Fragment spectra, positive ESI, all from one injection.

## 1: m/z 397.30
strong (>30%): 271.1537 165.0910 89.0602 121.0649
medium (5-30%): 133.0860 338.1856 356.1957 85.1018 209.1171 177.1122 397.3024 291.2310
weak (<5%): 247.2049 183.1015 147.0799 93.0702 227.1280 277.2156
By mass alone: 121.0649 C8H9O+, 89.0602 C4H9O2+, 85.1018 C6H13+. Often a marker: 89.0602 (polyethylene glycol unit); isomers are possible. Formula: undetermined. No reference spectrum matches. Retention 433 s.

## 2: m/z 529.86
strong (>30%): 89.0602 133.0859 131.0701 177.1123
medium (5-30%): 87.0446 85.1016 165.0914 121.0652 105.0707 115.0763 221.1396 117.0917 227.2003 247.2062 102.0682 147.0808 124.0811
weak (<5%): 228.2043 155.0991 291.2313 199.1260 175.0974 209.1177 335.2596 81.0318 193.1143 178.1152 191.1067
By mass alone: 121.0652 C8H9O+, 117.0917 C6H13O2+, 115.0763 C6H11O2+, 105.0707 C8H9+, 89.0602 C4H9O2+, 87.0446 C4H7O2+, 85.1016 C6H13+. Often a marker: 89.0602 (polyethylene glycol unit); isomers are possible. Formula: undetermined. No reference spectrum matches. Retention 443 s.

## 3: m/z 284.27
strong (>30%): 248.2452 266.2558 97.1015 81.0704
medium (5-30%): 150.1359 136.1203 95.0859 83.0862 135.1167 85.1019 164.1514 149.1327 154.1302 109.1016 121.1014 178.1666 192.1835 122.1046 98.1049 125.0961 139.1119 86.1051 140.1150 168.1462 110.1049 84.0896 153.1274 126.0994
By mass alone: 139.1119 C9H15O+, 125.0961 C8H13O+, 109.1016 C8H13+, 97.1015 C7H13+, 95.0859 C7H11+, 85.1019 C6H13+, 83.0862 C6H11+, 81.0704 C6H9+. Formula: undetermined. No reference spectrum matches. Retention 443 s.

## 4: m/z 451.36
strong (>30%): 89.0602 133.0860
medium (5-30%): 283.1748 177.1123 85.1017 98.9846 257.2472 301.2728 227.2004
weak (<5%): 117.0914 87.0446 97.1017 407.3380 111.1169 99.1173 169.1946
By mass alone: 89.0602 C4H9O2+, 85.1017 C6H13+. Often a marker: 89.0602 (polyethylene glycol unit); isomers are possible. Formula: undetermined. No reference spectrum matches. Retention 444 s.

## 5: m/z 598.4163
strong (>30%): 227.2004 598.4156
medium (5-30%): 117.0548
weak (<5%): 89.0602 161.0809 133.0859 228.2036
By mass alone: 117.0548 C5H9O3+. Formula: undetermined. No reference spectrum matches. Retention 447 s.

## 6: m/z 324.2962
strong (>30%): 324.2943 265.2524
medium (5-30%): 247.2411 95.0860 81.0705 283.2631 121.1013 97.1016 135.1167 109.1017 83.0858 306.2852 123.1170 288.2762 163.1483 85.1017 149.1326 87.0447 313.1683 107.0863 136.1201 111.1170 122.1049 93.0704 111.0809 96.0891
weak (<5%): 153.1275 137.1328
By mass alone: 123.1170 C9H15+, 121.1013 C9H13+, 111.1170 C8H15+, 111.0809 C7H11O+, 109.1017 C8H13+, 107.0863 C8H11+, 97.1016 C7H13+, 95.0860 C7H11+, 93.0704 C7H9+, 87.0447 C4H7O2+, 85.1017 C6H13+, 83.0858 C6H11+, 81.0705 C6H9+. Formula: undetermined. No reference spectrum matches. Retention 448 s.

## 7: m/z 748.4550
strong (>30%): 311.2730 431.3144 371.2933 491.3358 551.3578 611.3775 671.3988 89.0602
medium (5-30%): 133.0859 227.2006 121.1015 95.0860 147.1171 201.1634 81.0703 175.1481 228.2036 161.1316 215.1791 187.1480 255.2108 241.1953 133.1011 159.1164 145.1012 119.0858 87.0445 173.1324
By mass alone: 173.1324 C13H17+, 159.1164 C12H15+, 147.1171 C11H15+, 145.1012 C11H13+, 121.1015 C9H13+, 119.0858 C9H11+, 95.0860 C7H11+, 89.0602 C4H9O2+, 87.0445 C4H7O2+, 81.0703 C6H9+. Often a marker: 89.0602 (polyethylene glycol unit); isomers are possible. Formula: undetermined. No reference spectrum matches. Retention 448 s.

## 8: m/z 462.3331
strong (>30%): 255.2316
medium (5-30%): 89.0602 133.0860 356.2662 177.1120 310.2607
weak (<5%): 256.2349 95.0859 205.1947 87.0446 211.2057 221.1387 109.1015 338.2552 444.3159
By mass alone: 89.0602 C4H9O2+. Often a marker: 89.0602 (polyethylene glycol unit); isomers are possible. Formula: undetermined. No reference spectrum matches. Retention 449 s.

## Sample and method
Organism or sample type: Homo sapiens
Mass spectrometer: Q Exactive
Run details: method: Q Exactive; material: feces
Project: AMG SeedGrant
